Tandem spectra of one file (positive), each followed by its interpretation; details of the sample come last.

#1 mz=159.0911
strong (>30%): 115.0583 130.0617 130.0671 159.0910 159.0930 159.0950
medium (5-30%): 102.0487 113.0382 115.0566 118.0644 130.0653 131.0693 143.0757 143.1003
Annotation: Ion formula probably C10H11N2+.

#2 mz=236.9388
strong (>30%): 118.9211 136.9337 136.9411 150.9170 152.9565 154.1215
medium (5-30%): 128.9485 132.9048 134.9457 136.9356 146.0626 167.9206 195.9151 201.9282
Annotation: Reads as inorganic or metal-containing ion. Confidence 0.65.

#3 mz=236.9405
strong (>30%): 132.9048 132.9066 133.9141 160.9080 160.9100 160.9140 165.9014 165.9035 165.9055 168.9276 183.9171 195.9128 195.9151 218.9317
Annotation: Reads as inorganic or metal-containing ion. Confidence 0.65.

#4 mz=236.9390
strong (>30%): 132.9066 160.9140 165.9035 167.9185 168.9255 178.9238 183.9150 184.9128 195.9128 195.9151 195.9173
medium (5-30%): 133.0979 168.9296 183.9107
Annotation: Reads as inorganic or metal-containing ion. Confidence 0.65.

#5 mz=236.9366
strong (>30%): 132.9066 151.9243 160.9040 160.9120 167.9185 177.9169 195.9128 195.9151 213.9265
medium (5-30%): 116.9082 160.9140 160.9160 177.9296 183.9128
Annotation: Reads as inorganic or metal-containing ion. Confidence 0.65.

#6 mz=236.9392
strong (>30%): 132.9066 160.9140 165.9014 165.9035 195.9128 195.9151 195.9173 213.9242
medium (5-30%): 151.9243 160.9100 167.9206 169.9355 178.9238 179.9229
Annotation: Reads as inorganic or metal-containing ion. Confidence 0.65.

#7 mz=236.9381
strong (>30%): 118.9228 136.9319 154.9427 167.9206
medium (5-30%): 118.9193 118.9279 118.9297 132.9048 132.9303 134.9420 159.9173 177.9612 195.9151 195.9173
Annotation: Reads as inorganic or metal-containing ion. Confidence 0.65.

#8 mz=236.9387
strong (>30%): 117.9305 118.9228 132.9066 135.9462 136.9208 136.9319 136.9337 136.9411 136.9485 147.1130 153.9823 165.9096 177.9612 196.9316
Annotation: Reads as inorganic or metal-containing ion. Confidence 0.65.

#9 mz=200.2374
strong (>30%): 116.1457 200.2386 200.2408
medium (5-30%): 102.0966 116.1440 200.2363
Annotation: Ion formula probably C13H30N+.

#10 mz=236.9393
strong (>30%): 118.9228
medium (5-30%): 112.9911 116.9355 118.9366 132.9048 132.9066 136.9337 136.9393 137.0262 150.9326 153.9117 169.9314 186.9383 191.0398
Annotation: Reads as inorganic or metal-containing ion. Confidence 0.65.

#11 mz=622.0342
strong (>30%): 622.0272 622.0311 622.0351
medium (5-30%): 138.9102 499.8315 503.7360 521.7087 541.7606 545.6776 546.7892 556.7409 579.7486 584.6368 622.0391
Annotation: Reads as inorganic or metal-containing ion. Confidence 0.65.

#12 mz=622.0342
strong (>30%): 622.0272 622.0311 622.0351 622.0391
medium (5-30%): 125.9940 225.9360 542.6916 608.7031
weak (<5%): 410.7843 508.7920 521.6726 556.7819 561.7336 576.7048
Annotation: Reads as inorganic or metal-containing ion. Confidence 0.65.

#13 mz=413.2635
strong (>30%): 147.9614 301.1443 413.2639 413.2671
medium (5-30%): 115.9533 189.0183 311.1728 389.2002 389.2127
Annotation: Ion formula probably C24H38NaO4+.

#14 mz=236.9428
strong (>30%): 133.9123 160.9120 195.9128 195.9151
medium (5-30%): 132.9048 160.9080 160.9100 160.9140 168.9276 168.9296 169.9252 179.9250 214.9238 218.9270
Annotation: Reads as inorganic or metal-containing ion. Confidence 0.65.

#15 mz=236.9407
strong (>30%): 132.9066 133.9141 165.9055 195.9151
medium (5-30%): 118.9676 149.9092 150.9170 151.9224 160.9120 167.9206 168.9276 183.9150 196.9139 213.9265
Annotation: Reads as inorganic or metal-containing ion. Confidence 0.65.

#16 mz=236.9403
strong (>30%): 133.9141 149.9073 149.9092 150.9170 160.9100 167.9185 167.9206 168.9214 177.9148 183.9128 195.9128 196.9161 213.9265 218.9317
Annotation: Reads as inorganic or metal-containing ion. Confidence 0.65.

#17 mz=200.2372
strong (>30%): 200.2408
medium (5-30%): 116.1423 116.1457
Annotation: Ion formula probably C13H30N+. This scan alone may not settle the call. Confidence 0.71.
Annotated peaks: 116.1423 = C7H18N+ (C6H12 lost)

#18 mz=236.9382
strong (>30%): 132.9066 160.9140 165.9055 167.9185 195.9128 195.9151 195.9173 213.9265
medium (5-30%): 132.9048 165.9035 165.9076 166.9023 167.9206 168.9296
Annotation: Reads as inorganic or metal-containing ion. Confidence 0.80.

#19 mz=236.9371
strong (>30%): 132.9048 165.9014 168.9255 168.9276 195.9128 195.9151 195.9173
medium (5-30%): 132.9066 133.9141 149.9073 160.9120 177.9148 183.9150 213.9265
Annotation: Reads as inorganic or metal-containing ion. Confidence 0.80.

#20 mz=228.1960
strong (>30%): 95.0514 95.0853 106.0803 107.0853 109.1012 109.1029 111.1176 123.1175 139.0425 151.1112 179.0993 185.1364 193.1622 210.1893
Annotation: Ion formula C13H26NO2+; adduct and structure open.

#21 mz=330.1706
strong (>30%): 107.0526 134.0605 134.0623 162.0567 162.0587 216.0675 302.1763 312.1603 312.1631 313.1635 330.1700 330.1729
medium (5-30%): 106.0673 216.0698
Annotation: Ion formula probably C19H24NO4+.

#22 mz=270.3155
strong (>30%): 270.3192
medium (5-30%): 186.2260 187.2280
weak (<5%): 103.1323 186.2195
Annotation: Ion formula probably C18H40N+. This scan alone may not settle the call.

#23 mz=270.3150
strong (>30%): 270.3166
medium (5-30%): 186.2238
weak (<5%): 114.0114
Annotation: Ion formula C18H40N+; adduct and structure open. This scan alone may not settle the call.

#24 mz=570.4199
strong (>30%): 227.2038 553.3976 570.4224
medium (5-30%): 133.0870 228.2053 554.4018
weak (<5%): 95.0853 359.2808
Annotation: Ion formula probably C28H60NO10+. Confidence 0.80.
Annotated peaks: 570.4224 = precursor; 553.3976 = C28H57O10+ (NH3 lost); 95.0853 = C7H11+

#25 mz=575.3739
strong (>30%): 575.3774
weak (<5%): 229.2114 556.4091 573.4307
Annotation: Ion formula probably C28H56NaO10+. This ion alone may not settle the call.

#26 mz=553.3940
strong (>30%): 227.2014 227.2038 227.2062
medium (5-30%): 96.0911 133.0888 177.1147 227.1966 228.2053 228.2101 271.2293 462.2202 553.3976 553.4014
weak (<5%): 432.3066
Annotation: Ion formula probably C28H57O10+. This scan alone may not settle the call. Some main peaks are unassigned, so the spectrum may be mixed.

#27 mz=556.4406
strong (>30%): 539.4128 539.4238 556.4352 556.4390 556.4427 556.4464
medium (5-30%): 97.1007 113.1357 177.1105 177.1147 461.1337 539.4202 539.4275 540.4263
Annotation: Ion formula probably C28H62NO9+. This scan alone may not settle the call.

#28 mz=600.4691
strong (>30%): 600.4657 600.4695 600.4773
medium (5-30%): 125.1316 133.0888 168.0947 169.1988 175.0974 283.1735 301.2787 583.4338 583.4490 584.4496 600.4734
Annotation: Ion formula probably C30H66NO10+. This scan alone may not settle the call.

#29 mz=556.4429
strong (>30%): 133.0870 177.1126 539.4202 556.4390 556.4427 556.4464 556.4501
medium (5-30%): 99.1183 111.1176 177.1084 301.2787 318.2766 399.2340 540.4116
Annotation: Ion formula probably C28H62NO9+. Confidence 0.90.
Annotated peaks: 556.4464 = precursor; 556.4427 = precursor; 556.4390 = precursor; 540.4116 = C27H58NO9+ (CH4 lost); 539.4202 = C28H59O9+ (NH3 lost); 177.1126 = C8H17O4+; 111.1176 = C8H15+; 99.1183 = C7H15+

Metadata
Organisms in the study include: Penicillium atramentosum, Vibrio cholerae O1 biovar El Tor
Mass spectrometer: timsTOF fleX
Preparation in this study: LC-TIMS-MS/MS and MALDI-TIMS-qTOF imaging on a timsTOF fleX; samples at 1 mg/mL in methanol.
Run details: method: timsTOF fleX
Title: TIMSCONVERT Raw Data LC-TIMS-MS/MS MALDI-TIMS-qTOF-DD MAALDI-TIMS-qTOF-IMS
MassIVE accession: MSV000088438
